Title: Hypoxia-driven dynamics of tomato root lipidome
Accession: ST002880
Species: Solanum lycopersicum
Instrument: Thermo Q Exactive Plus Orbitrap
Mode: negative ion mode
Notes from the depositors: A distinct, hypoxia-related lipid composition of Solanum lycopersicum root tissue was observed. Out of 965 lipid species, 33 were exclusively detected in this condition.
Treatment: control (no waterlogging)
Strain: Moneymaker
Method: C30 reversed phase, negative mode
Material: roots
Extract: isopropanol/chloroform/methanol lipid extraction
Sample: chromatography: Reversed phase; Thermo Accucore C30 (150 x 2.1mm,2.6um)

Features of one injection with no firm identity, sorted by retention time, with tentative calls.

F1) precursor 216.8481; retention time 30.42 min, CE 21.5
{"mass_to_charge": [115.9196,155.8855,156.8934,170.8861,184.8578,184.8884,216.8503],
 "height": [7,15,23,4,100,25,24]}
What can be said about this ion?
Likely inorganic or metal-containing ion. Estimated probability 0.80. The spectrum may be mixed.

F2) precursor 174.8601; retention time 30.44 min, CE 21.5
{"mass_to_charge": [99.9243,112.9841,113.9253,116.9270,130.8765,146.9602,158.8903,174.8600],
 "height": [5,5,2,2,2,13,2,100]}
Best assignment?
Likely inorganic or metal-containing ion. Estimated probability 0.80.

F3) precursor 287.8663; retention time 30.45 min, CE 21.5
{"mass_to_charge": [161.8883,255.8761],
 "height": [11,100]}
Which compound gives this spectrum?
Likely inorganic or metal-containing ion. A better scan would help confirm this. Estimated probability 0.78.

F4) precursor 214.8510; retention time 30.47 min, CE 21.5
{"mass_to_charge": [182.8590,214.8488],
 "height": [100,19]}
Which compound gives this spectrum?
Likely inorganic or metal-containing ion. A better scan would help confirm this. Estimated probability 0.78.

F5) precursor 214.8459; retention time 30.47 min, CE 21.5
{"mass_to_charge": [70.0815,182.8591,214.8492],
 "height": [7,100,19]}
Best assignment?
Likely inorganic or metal-containing ion. Estimated probability 0.80. The spectrum may be mixed.

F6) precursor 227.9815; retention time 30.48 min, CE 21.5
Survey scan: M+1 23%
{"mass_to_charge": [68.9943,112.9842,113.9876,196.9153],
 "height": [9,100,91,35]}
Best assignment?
Likely inorganic or metal-containing ion. Estimated probability 0.80.

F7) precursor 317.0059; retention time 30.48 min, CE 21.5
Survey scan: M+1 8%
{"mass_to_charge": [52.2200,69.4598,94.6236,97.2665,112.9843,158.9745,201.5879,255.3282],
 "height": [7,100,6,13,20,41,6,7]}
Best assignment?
Likely inorganic or metal-containing ion. A better scan would help confirm this. Estimated probability 0.78.

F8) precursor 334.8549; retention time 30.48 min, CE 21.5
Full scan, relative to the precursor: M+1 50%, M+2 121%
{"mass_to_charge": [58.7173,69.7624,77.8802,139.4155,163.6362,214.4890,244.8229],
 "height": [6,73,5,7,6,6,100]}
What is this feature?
Likely inorganic or metal-containing ion. A better scan would help confirm this. Estimated probability 0.78.
